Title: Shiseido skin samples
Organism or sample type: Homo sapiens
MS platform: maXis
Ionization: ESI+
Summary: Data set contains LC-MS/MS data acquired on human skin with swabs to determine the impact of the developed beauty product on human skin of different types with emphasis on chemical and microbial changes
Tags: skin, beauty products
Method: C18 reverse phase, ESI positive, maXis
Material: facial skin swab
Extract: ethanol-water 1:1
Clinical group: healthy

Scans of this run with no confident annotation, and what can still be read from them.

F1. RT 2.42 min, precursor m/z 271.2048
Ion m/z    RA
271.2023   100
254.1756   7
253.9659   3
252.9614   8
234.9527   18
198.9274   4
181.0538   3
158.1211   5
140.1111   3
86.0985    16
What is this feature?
Tentative composition C14H27N2O3+. This scan alone may not settle the call.

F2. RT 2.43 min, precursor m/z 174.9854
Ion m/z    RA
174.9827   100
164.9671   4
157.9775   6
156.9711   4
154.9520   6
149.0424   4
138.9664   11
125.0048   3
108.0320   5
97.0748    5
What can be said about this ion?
Reads as inorganic or metal-containing ion. This scan alone may not settle the call.

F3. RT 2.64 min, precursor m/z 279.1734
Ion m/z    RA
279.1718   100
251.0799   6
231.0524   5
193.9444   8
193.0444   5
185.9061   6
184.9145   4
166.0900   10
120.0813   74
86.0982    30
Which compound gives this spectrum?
Tentative composition C15H23N2O3+. This scan alone may not settle the call.
Possible structures for C15H22N2O3 [M+H]+ (probability): H-Leu-Phe-OH, CC(C)CC(N)C(=O)NC(Cc1ccccc1)C(=O)O 13% | H-Ile-Phe, CCC(C)C(N)C(=O)NC(Cc1ccccc1)C(=O)O 8% | other 79%
Peaks: m/z 279.1718 C15H23N2O3+ precursor | m/z 120.0813 C8H10N+ | m/z 86.0982 C5H12N+

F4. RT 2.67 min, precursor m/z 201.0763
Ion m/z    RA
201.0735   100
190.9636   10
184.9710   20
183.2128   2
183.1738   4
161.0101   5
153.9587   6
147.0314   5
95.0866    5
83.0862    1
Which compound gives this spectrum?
Reads as inorganic or metal-containing ion. This scan alone may not settle the call.

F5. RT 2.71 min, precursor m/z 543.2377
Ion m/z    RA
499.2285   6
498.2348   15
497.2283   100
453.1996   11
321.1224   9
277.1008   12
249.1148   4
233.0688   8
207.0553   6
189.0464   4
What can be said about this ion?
Mass differences fit CH2O2 to 497.2283. Candidate ion formulas, none certain: C28H35N2O9+ (80% of fragment height); C25H39N2O9S+ (83% of fragment height).

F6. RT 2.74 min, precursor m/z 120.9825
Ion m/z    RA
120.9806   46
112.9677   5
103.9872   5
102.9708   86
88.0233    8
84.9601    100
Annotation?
Reads as inorganic or metal-containing ion. This scan alone may not settle the call.

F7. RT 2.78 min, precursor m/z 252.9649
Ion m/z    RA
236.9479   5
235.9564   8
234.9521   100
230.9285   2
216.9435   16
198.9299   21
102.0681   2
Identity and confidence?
Reads as inorganic or metal-containing ion.

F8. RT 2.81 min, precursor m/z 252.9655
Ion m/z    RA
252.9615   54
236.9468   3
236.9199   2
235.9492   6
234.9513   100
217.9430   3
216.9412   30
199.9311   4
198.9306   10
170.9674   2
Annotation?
Reads as inorganic or metal-containing ion.

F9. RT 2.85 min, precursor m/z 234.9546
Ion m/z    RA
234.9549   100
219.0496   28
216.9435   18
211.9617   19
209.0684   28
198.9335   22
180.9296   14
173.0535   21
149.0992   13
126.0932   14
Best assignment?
Mass differences fit H2O to 216.9435, 2 H2O to 198.9335.

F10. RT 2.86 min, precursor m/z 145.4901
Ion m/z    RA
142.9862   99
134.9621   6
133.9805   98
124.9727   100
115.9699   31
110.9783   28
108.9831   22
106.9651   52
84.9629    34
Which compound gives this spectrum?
Reads as inorganic or metal-containing ion.

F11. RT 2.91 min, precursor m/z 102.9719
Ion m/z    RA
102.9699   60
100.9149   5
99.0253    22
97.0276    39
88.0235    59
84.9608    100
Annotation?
Reads as inorganic or metal-containing ion. This scan alone may not settle the call.

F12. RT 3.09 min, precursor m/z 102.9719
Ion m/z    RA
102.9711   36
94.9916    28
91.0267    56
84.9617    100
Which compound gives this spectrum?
Reads as inorganic or metal-containing ion. This scan alone may not settle the call.

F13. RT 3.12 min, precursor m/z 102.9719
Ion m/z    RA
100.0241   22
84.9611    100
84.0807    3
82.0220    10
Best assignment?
Reads as inorganic or metal-containing ion. This scan alone may not settle the call.

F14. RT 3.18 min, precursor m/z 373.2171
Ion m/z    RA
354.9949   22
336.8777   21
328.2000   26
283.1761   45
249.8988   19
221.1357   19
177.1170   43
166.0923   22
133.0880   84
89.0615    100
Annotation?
Low-mass fragments fit 89.0615 C4H9O2+.

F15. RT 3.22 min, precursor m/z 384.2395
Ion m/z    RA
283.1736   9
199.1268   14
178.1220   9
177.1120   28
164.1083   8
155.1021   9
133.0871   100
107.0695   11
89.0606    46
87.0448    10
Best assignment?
Low-mass fragments fit 107.0695 C4H11O3+, 89.0606 C4H9O2+, 87.0448 C4H7O2+.

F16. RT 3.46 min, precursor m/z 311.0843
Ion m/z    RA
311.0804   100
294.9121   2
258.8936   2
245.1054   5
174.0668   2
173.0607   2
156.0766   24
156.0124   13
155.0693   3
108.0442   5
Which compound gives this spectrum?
[M+H]+ of C12H14N4O4S; best candidate, uncertain: Sulfadimethoxine, COc1cc(NS(=O)(=O)c2ccc(N)cc2)nc(OC)n1.
Possible structures for C12H14N4O4S [M+H]+ (probability): Sulfadimethoxine, COc1cc(NS(=O)(=O)c2ccc(N)cc2)nc(OC)n1 59% | Sulfadoxine, COc1ncnc(NS(=O)(=O)c2ccc(N)cc2)c1OC 16% | sulphamoprine, COc1cc(OC)nc(NS(=O)(=O)c2ccc(N)cc2)n1 14% | other 11%
Peaks: m/z 311.0804 C12H15N4O4S+ precursor | m/z 245.1054 C12H13N4O2+ | m/z 174.0668 C9H8N3O+ | m/z 156.0766 C6H10N3O2+ | m/z 156.0124 C6H6NO2S+ | m/z 155.0693 C8H11O3+ | m/z 108.0442 C6H6NO+

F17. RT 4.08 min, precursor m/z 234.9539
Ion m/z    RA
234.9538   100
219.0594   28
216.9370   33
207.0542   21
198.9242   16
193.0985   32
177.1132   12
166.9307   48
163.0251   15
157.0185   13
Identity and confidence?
Reads as inorganic or metal-containing ion. This scan alone may not settle the call.

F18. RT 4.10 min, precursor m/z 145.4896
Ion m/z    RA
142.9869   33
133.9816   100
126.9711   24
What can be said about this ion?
Reads as inorganic or metal-containing ion. This scan alone may not settle the call.

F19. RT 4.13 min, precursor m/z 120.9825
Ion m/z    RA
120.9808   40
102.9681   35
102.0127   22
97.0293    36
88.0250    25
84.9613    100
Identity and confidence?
Reads as inorganic or metal-containing ion. This scan alone may not settle the call.

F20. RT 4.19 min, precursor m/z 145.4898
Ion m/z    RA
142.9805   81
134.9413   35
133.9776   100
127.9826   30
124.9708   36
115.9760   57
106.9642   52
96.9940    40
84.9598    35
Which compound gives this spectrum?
Reads as inorganic or metal-containing ion. This scan alone may not settle the call.

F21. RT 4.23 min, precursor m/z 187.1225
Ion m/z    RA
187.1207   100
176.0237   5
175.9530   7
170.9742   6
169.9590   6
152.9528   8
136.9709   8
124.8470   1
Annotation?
Tentative composition C10H16N2Na+. Another ion of the same compound would help confirm this.

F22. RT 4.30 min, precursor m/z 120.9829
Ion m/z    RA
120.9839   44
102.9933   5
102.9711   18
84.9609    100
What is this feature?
Reads as inorganic or metal-containing ion. This scan alone may not settle the call.

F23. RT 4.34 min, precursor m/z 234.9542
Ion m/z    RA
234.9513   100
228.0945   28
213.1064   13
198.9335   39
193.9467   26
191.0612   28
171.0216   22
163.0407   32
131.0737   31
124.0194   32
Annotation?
Reads as inorganic or metal-containing ion. This scan alone may not settle the call.

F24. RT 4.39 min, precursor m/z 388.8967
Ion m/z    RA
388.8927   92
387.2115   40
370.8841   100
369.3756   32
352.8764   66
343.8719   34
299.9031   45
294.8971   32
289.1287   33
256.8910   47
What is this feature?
Mass differences fit H2O to 370.8841, 2 H2O to 352.8764.

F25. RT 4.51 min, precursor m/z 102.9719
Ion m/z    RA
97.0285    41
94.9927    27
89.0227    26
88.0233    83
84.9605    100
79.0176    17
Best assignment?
Reads as inorganic or metal-containing ion. This scan alone may not settle the call.

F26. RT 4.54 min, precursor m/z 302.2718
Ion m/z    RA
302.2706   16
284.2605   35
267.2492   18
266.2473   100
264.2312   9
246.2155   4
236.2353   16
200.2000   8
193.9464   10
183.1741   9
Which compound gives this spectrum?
Tentatively the lipid SPB 17:1;O3 (C17H35NO3, [M+H]+).
Peaks: m/z 302.2706 C17H36NO3+ precursor | m/z 284.2605 C17H34NO2+ | m/z 266.2473 C17H32NO+ | m/z 236.2353 C16H30N+ | m/z 200.2000 C12H26NO+ | m/z 183.1741 C12H23O+

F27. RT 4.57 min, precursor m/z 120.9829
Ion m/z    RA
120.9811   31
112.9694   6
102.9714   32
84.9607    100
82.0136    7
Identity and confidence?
Mass differences fit H2O to 102.9714, 2 H2O to 84.9607.

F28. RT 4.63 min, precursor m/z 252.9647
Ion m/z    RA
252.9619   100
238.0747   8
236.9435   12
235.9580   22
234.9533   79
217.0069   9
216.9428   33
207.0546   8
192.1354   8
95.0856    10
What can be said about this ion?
Reads as inorganic or metal-containing ion. This scan alone may not settle the call.

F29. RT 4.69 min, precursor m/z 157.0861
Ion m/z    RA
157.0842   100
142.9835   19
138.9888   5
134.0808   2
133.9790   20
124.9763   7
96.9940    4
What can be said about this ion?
Reads as inorganic or metal-containing ion.

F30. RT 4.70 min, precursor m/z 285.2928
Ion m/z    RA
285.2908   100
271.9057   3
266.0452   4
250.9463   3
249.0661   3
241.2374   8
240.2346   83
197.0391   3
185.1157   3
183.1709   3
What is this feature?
Tentative composition C17H37N2O+. This scan alone may not settle the call.
Possible structures for C17H36N2O [M+H]+ (probability): N-[2-(dimethylamino)ethyl]tridecanamide, CCCCCCCCCCCCC(=O)NCCN(C)C 17% | N-[3-(Dimethylamino)propyl]dodecanamide, CCCCCCCCCCCC(=O)NCCCN(C)C 7% | N-[3-(ethylamino)propyl]dodecanamide, CCCCCCCCCCCC(=O)NCCCNCC 3% | other 73%
Peaks: m/z 285.2908 C17H37N2O+ precursor | m/z 240.2346 C15H30NO+

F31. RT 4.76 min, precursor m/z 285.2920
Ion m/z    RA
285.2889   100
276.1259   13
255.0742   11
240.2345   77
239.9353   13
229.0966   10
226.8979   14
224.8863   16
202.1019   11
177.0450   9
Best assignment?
Tentative composition C17H37N2O+. This scan alone may not settle the call.

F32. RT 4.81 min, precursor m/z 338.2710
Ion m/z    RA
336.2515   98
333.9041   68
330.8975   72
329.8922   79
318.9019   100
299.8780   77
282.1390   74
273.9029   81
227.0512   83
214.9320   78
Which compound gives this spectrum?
Tentative composition C18H37NNaO3+. Another ion of the same compound would help confirm this.

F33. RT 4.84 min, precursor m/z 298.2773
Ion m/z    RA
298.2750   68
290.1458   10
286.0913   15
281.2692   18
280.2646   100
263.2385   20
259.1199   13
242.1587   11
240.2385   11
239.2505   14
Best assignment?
Composition C18H36NO2+; not identified further. This scan alone may not settle the call.
Peaks: m/z 298.2750 C18H36NO2+ precursor | m/z 280.2646 C18H34NO+ | m/z 263.2385 C18H31O+

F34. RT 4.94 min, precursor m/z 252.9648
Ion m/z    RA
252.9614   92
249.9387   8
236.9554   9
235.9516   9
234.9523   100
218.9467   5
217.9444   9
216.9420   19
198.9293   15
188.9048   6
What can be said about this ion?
Reads as inorganic or metal-containing ion.
